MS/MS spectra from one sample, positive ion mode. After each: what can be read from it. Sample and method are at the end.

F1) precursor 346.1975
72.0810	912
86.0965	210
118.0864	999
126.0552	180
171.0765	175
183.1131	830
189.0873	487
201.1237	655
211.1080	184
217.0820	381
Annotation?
Tentatively Glu-Val-Val, CC(C)C(NC(=O)C(NC(=O)C(N)CCC(=O)O)C(C)C)C(=O)O or a related isomer (C15H27N3O6, [M+H]+). (p = 0.60). Retention 56 s.
Ranked candidates for C15H27N3O6 [M+H]+: Glu-Val-Val, CC(C)C(NC(=O)C(NC(=O)C(N)CCC(=O)O)C(C)C)C(=O)O, p=0.60 | not listed, p=0.40
Peak formulas, by exact mass: 72.0810: C4H10N+ | 86.0965: C5H12N+ | 118.0864: C5H12NO2+ | 126.0552: C6H8NO2+ | 171.0765: C7H11N2O3+ | 183.1131: C9H15N2O2+ | 189.0873: C7H13N2O4+ | 201.1237: C9H17N2O3+ | 211.1080: C10H15N2O3+ | 217.0820: C8H13N2O5+

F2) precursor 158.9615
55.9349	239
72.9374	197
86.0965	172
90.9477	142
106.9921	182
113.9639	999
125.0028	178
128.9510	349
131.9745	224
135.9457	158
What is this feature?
Likely inorganic or metal-containing ion. (p = 0.80). Retention 59 s.

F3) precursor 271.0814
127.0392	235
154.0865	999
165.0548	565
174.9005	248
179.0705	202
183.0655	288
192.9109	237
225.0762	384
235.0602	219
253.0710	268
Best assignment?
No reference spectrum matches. No confident formula. Neutral losses: H2O to 253.0710, 2 H2O to 235.0602, CH2O2 to 225.0762. Small ions: 127.0392 C6H7O3+. Retention 58 s.

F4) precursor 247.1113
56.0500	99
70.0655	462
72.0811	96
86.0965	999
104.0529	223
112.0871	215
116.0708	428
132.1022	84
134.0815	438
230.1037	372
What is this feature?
Tentatively Methionylproline, CSCCC(N)C(=O)N1CCCC1C(=O)O or a related isomer (C10H18N2O3S, [M+H]+). Class: Carboxylic acids and derivatives. (p = 0.58). Retention 52 s.
Ranked candidates for C10H18N2O3S [M+H]+: Methionylproline, CSCCC(N)C(=O)N1CCCC1C(=O)O, p=0.58 | not listed, p=0.42
Peak formulas, by exact mass: 56.0500: C3H6N+ | 70.0655: C4H8N+ | 72.0811: C4H10N+ | 86.0965: C5H12N+ | 104.0529: C4H10NS+ | 116.0708: C5H10NO2+ | 132.1022: C6H14NO2+ | 134.0815: C5H12NO3+

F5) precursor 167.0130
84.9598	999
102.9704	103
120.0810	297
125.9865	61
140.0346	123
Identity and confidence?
Reads as calcium adduct ion (CaC5H7N2O2+). (p = 0.86). Retention 56 s.

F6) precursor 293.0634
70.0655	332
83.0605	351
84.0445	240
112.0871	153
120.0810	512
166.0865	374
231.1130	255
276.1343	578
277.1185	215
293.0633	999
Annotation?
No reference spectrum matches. No confident formula. Small ions: 112.0871 C5H10N3+, 84.0445 C4H6NO+, 83.0605 C4H7N2+, 70.0655 C4H8N+. Retention 58 s.

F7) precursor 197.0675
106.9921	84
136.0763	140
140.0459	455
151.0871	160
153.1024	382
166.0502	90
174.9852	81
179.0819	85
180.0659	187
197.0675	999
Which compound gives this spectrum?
Ion C7H9N4O3+, likely [M+H]+ of C7H8N4O3; structure open. Retention 58 s.

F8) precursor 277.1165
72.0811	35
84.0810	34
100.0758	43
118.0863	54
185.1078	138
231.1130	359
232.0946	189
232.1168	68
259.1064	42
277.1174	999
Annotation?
Ion C12H18N2NaO4+, likely [M+Na]+ of C12H18N2O4; structure open. Class: Carboxylic acids and derivatives. This scan alone may not settle the call. (p = 0.76). Retention 51 s.
Peak formulas, by exact mass: 72.0811: C4H10N+ | 84.0810: C5H10N+ | 100.0758: C5H10NO+ | 118.0863: C5H12NO2+ | 185.1078: C12H13N2+ (loss of H5NaO4) | 232.0946: C11H15NNaO3+ (loss of CH3NO) | 259.1064: C12H16N2NaO3+ (loss of H2O) | 277.1174: C12H18N2NaO4+ precursor

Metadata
Organism or sample type: Homo sapiens
MS platform: Q Exactive
Preparation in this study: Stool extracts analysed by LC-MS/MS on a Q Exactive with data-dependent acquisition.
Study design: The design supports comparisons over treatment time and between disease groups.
Clinical group: Crohn's disease
Material: feces
Time: week 6
Dataset: Untargeted Metabolomics Samples UCSD
